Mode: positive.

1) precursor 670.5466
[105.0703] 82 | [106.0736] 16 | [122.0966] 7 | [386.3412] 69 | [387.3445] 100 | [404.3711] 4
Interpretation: Low-mass fragments fit 122.0966 C8H12N+, 105.0703 C8H9+. No confident formula. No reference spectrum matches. Retention time: 1447 s.

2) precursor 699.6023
[92.1121] 5 | [105.0704] 82 [C8H9+] | [117.0699] 12 [C9H9+] | [122.0966] 24 [C8H12N+] | [131.0857] 25 [C10H11+] | [143.0856] 5 [C11H11+] | [145.1014] 5 [C11H13+] | [167.0553] 6 | [225.0411] 7 | [239.0942] 8 | [299.0608] 6 | [318.0477] 5 | [355.2993] 19 | [382.3101] 24 | [384.3260] 100 | [399.3362] 25 | [400.3190] 29 | [400.3641] 9 | [401.3532] 37 [C26H45N2O+] | [417.3461] 30 | [645.6243] 5 | [681.5864] 10
Interpretation: Tentative composition C44H79N2O4+. Confidence 0.64. Retention time: 1442 s.
Possible structures for C44H78N2O4 [M+H]+ (probability): CCCCCCC(O)CC=CCCCCCCCC(=O)NCc1cccc(CNC(=O)CCCCCCCCCCC(O)CCCCCC)c1 (in silico), p=0.15; none of these, p=0.85

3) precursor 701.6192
[105.0703] 19 [C8H9+] | [117.0701] 14 [C9H9+] | [131.0856] 16 [C10H11+] | [145.1012] 5 [C11H13+] | [355.2994] 15 | [367.2992] 5 | [384.3258] 100 | [401.3524] 40 | [665.5977] 8
Interpretation: Tentative composition C44H81N2O4+. Confidence 0.67. Retention time: 1442 s.
Possible structures for C44H80N2O4 [M+H]+ (probability): CCCCCCC(O)CCCCCCCCCCC(=O)NCc1cccc(CNC(=O)CCCCCCCCCCC(O)CCCCCC)c1, p=0.42; none of these, p=0.58

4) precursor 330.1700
[91.0548] 7 [C7H7+] | [98.9847] 20 | [105.0703] 44 [C8H9+] | [107.0495] 40 [C7H7O+] | [109.0653] 3 | [119.0493] 4 | [121.0650] 29 [C8H9O+] | [131.0491] 7 [C9H7O+ (loss of C10H17NO3)] | [131.0856] 7 [C10H11+ (loss of C9H13NO4)] | [133.0648] 100 [C9H9O+ (loss of C10H15NO3)] | [135.0807] 8 [C9H11O+ (loss of C10H13NO3)] | [145.0647] 15 [C10H9O+ (loss of C9H15NO3)] | [147.0804] 13 [C10H11O+ (loss of C9H13NO3)] | [159.0805] 18 [C11H11O+ (loss of C8H13NO3)] | [163.0752] 49 [C10H11O2+ (loss of C9H13NO2)] | [171.0799] 8 | [177.0911] 10 [C11H13O2+ (loss of C8H11NO2)] | [189.0910] 18 [C12H13O2+ (loss of C7H11NO2)] | [330.1682] 3 [C19H24NO4+ precursor]
Interpretation: Tentatively c1cc(OCC2CO2)ccc1Cc1ccc(OCC2CO2)cc1 or a related isomer (C19H20O4, [M+NH4]+). Class: Benzene and substituted derivatives. Confidence 0.57. Retention time: 1442 s.
Possible structures for C19H20O4 [M+NH4]+ (probability): c1cc(OCC2CO2)ccc1Cc1ccc(OCC2CO2)cc1, p=0.18; c1ccc(OCC2CO2)c(Cc2ccccc2OCC2CO2)c1, p=0.12; c1ccc(OCC2CO2)c(Cc2ccc(OCC3CO3)cc2)c1, p=0.07; none of these, p=0.63

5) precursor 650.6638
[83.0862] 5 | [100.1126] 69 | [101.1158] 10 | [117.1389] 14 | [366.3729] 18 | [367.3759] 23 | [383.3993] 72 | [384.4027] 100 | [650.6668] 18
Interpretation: Ion formula C42H85N2O2+; adduct and structure open. The selected precursor is its M+1 isotope peak. Retention time: 1445 s.

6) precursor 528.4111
[83.0860] 9 [C6H11+] | [85.1019] 39 [C6H13+] | [87.0447] 3 | [89.0604] 100 [C4H9O2+] | [117.0914] 6 [C6H13O2+] | [133.0860] 65 [C6H13O3+] | [177.1122] 19 [C8H17O4+]
Interpretation: Tentatively CCCCCCCCCCOCCOCCOCCOCCOCCOCCOCCOCCO or a related isomer (C26H54O9, [M+NH4]+). Confidence 0.52. Retention time: 1443 s.
Possible structures for C26H54O9 [M+NH4]+ (probability): CCCCCCCCCCOCCOCCOCCOCCOCCOCCOCCOCCO, p=0.47; CC(C)CCCCCCCOCCOCCOCCOCCOCCOCCOCCOCCO, p=0.08; CCCCCC(CCC)COCCOCCOCCOCCOCCOCCOCCOCCO, p=0.04; none of these, p=0.41

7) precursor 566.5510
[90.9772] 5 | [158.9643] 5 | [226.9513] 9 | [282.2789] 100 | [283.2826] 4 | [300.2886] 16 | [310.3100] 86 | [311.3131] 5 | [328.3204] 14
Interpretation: Tentative composition C36H72NO3+. A better scan would help confirm this. Retention time: 1444 s.

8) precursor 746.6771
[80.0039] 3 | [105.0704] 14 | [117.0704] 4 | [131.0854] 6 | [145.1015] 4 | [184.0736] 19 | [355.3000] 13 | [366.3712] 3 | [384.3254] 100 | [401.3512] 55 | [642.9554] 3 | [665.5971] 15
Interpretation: Low-mass fragments fit 105.0704 C8H9+. Ranked ion formulas (unconfirmed): C46H88N3O4+ (score 0.43, explains 71%). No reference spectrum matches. Retention time: 1441 s.

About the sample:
Source: Homo sapiens
Acquired on: Exactive (Thermo Scientific)
Material: hepatoma cells
Extract: chloroform/methanol
Strain: HepG2
Treatment: palmitate
Title: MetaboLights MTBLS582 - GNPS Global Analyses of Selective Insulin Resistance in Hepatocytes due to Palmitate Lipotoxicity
